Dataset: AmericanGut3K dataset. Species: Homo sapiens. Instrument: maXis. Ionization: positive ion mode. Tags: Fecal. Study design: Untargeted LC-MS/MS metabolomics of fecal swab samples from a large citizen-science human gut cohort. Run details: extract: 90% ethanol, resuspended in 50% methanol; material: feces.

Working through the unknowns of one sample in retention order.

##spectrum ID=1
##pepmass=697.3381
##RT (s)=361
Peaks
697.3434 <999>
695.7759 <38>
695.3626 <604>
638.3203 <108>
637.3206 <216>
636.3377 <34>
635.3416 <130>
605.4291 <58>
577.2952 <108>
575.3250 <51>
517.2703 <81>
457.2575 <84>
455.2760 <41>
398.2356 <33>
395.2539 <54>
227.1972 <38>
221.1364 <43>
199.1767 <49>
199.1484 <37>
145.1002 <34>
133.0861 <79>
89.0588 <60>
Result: Tentative composition C33H54NaO14+. This scan alone may not settle the call.

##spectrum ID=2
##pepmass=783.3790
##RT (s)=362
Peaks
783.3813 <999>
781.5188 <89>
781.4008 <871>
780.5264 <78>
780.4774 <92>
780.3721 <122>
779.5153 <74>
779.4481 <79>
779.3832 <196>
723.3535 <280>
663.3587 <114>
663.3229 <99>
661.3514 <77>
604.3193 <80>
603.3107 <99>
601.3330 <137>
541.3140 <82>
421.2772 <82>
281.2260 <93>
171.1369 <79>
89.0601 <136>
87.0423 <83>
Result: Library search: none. No confident formula. Mass differences fit C2H4O2 to 723.3535. By mass alone: 89.0601 C4H9O2+. Commonly read as 89.0601 (polyethylene glycol unit), though other structures fit.

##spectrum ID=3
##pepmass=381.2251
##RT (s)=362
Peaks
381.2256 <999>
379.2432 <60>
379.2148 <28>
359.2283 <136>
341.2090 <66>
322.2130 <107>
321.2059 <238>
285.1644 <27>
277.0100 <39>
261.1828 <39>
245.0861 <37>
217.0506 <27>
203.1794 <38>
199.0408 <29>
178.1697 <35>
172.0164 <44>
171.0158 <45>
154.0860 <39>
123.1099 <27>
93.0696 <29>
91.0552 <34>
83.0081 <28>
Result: Tentative composition C19H34NaO6+. This scan alone may not settle the call.

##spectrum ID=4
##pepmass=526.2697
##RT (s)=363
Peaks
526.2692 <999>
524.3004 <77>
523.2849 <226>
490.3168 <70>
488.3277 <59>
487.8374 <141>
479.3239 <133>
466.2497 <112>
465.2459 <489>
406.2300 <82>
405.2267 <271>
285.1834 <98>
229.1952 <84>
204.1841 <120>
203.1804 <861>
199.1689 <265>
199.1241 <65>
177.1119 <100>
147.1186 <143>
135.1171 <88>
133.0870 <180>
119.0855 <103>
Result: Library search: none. No confident formula. By mass alone: 135.1171 C10H15+, 119.0855 C9H11+.

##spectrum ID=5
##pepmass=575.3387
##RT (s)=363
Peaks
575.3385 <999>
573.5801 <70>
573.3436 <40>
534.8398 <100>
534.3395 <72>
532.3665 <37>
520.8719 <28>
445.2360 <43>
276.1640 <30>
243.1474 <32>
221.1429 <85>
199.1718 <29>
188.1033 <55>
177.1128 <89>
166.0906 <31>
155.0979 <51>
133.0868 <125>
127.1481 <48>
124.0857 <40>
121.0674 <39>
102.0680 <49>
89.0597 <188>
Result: Tentative composition C29H51O11+. This scan alone may not settle the call.

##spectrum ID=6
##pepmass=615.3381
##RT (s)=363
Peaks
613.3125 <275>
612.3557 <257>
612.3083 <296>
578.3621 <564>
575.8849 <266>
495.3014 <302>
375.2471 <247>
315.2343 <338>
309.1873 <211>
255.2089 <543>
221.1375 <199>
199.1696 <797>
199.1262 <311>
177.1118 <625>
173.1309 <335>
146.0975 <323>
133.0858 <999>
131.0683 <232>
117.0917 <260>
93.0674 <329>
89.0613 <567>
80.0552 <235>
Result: Tentative composition C31H51O12+. This scan alone may not settle the call.

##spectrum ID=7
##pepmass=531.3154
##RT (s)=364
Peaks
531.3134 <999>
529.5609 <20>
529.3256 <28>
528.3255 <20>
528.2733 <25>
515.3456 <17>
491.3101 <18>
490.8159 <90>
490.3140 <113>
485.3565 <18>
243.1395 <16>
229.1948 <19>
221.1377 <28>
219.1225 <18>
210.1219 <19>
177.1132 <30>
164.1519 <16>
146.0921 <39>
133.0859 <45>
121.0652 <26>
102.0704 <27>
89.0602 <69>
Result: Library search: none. No confident formula. By mass alone: 121.0652 C8H9O+, 89.0602 C4H9O2+. Commonly read as 89.0602 (polyethylene glycol unit), though other structures fit.

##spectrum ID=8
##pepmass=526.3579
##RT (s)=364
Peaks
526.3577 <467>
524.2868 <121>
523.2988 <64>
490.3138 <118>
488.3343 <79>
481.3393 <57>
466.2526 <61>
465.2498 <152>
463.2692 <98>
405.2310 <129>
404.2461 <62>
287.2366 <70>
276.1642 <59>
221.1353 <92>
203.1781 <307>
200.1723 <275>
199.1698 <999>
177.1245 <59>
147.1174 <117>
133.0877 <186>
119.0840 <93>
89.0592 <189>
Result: Tentative composition C25H52NO10+. (p = 0.69).
Candidates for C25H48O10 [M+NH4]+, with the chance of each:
0.36 CCCCCCCCCC(=O)OCCOCCOCCOCCOCCOCCOCC(=O)OC
0.20 CCCCCCCCCC(=O)OCCOCCOCCOCCOCCOCCOCCC(=O)O
0.44 not listed
Peak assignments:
89.0592 = C4H9O2+
147.1174 = C11H15+
199.1698 = C12H23O2+
203.1781 = C15H23+
287.2366 = C20H31O+
526.3577 = C25H52NO10+ precursor

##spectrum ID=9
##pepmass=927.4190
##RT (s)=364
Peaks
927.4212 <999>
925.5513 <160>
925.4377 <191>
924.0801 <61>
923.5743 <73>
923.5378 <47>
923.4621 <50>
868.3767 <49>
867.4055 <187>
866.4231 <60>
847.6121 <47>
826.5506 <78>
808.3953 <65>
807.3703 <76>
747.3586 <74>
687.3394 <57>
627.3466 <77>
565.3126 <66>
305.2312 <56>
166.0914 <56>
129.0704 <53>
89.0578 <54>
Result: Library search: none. No confident formula. Mass differences fit C6H12O6 to 747.3586. By mass alone: 129.0704 C10H9+.

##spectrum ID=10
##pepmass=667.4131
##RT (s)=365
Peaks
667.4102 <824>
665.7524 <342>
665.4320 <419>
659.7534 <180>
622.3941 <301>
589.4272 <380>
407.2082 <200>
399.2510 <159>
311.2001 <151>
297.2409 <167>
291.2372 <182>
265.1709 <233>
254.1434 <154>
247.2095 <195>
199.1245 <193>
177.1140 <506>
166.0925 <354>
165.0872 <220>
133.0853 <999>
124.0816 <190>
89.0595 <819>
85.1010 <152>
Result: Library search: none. No confident formula. By mass alone: 89.0595 C4H9O2+, 85.1010 C6H13+. Commonly read as 89.0595 (polyethylene glycol unit), though other structures fit.

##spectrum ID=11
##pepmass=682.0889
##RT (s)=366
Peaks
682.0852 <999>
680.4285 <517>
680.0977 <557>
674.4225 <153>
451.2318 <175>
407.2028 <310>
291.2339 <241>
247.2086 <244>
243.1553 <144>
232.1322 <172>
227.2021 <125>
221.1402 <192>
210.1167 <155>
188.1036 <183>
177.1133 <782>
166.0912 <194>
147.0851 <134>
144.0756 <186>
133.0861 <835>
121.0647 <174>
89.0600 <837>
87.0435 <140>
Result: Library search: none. No confident formula. By mass alone: 144.0756 C5H10N3O2+, 89.0600 C4H9O2+, 87.0435 C4H7O2+. Commonly read as 89.0600 (polyethylene glycol unit), though other structures fit.

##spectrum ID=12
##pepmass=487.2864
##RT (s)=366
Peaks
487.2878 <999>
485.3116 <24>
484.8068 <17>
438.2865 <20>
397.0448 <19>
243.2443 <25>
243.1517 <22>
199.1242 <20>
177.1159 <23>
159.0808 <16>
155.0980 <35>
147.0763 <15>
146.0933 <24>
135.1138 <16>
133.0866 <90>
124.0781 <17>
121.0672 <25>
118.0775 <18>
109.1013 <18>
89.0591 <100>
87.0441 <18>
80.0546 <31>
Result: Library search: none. No confident formula. By mass alone: 109.1013 C8H13+, 89.0591 C4H9O2+, 87.0441 C4H7O2+. Commonly read as 89.0591 (polyethylene glycol unit), though other structures fit.

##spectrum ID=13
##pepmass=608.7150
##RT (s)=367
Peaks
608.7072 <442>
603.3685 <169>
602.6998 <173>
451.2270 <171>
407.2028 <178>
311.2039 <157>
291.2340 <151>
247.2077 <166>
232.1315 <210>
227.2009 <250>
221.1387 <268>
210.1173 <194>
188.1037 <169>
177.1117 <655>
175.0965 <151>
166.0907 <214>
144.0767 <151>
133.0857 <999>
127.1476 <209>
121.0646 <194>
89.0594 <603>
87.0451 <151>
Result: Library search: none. No confident formula. By mass alone: 127.1476 C9H19+, 89.0594 C4H9O2+. Commonly read as 89.0594 (polyethylene glycol unit), though other structures fit.

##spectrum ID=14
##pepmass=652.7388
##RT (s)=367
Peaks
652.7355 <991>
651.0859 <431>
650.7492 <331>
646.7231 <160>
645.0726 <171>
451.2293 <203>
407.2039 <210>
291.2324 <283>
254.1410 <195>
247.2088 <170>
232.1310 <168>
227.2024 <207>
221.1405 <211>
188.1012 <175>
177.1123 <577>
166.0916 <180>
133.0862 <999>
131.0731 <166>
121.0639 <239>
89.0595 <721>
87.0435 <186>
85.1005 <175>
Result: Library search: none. No confident formula. By mass alone: 89.0595 C4H9O2+, 87.0435 C4H7O2+, 85.1005 C6H13+. Commonly read as 89.0595 (polyethylene glycol unit), though other structures fit.

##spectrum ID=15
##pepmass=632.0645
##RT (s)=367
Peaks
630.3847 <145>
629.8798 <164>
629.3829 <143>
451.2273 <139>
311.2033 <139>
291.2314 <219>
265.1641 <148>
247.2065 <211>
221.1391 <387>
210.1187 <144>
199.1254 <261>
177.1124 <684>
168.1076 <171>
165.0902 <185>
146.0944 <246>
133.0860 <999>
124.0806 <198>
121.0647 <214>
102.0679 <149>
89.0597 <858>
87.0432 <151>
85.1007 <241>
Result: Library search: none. No confident formula. By mass alone: 89.0597 C4H9O2+, 87.0432 C4H7O2+, 85.1007 C6H13+. Commonly read as 89.0597 (polyethylene glycol unit), though other structures fit.

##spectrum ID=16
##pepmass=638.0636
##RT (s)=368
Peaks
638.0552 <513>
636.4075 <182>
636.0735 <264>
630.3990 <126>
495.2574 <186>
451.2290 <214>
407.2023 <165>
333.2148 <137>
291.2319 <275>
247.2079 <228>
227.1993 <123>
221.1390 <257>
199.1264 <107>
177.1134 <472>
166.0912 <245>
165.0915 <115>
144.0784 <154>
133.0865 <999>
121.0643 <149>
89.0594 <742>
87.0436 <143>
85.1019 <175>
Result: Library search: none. No confident formula. By mass alone: 165.0915 C10H13O2+, 89.0594 C4H9O2+, 87.0436 C4H7O2+, 85.1019 C6H13+. Commonly read as 89.0594 (polyethylene glycol unit), though other structures fit.

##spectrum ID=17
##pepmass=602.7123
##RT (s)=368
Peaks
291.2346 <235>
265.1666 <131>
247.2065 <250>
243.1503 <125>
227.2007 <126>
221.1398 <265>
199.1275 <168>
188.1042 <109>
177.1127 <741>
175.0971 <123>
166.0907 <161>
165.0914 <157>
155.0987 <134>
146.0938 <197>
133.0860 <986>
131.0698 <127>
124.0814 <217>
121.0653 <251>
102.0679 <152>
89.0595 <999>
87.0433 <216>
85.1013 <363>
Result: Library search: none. No confident formula. By mass alone: 121.0653 C8H9O+, 89.0595 C4H9O2+, 87.0433 C4H7O2+, 85.1013 C6H13+. Commonly read as 89.0595 (polyethylene glycol unit), though other structures fit.

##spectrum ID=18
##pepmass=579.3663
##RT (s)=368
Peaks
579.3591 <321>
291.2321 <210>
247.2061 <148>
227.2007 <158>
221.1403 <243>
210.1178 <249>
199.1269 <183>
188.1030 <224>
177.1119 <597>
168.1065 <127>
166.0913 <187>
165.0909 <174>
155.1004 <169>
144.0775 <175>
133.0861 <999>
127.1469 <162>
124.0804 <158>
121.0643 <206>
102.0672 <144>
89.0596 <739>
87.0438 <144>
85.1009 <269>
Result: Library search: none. No confident formula. By mass alone: 127.1469 C9H19+, 89.0596 C4H9O2+, 87.0438 C4H7O2+, 85.1009 C6H13+. Commonly read as 89.0596 (polyethylene glycol unit), though other structures fit.

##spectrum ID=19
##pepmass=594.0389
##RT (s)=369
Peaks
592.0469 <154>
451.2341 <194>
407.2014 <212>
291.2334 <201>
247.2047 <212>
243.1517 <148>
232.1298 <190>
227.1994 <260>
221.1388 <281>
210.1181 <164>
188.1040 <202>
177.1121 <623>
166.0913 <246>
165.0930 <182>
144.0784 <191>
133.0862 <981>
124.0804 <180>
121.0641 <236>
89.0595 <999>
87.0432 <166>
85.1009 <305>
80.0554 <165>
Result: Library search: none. No confident formula. By mass alone: 89.0595 C4H9O2+, 87.0432 C4H7O2+, 85.1009 C6H13+. Commonly read as 89.0595 (polyethylene glycol unit), though other structures fit.

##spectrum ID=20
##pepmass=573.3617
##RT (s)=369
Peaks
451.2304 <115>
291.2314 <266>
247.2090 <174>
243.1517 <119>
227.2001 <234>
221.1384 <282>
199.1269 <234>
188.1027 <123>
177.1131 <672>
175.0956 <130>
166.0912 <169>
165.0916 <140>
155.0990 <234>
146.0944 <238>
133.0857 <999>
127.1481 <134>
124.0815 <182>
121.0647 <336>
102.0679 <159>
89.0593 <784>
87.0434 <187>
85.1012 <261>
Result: Likely formula C30H52O10 ([M+H]+, ion C30H53O10+). (p = 0.85).
Peak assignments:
85.1012 = C6H13+
87.0434 = C4H7O2+
89.0593 = C4H9O2+
121.0647 = C8H9O+
127.1481 = C9H19+
165.0916 = C10H13O2+
175.0956 = C8H15O4+
221.1384 = C10H21O5+
227.2001 = C14H27O2+
291.2314 = C19H31O2+

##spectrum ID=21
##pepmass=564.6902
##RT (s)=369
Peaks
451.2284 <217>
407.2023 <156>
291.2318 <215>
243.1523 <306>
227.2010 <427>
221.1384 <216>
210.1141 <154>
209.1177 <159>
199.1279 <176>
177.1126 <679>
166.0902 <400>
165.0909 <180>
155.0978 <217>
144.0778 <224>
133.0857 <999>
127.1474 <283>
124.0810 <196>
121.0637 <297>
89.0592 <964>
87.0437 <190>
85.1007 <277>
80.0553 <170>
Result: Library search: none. No confident formula. By mass alone: 127.1474 C9H19+, 89.0592 C4H9O2+, 87.0437 C4H7O2+, 85.1007 C6H13+. Commonly read as 89.0592 (polyethylene glycol unit), though other structures fit.

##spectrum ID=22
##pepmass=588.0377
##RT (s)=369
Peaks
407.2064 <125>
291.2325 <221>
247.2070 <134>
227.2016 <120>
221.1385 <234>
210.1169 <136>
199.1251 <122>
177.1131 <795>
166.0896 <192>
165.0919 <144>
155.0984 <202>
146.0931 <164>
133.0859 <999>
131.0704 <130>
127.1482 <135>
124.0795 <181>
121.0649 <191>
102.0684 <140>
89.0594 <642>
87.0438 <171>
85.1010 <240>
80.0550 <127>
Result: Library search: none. No confident formula. By mass alone: 131.0704 C6H11O3+, 127.1482 C9H19+, 121.0649 C8H9O+, 89.0594 C4H9O2+, 87.0438 C4H7O2+, 85.1010 C6H13+. Commonly read as 89.0594 (polyethylene glycol unit), though other structures fit.
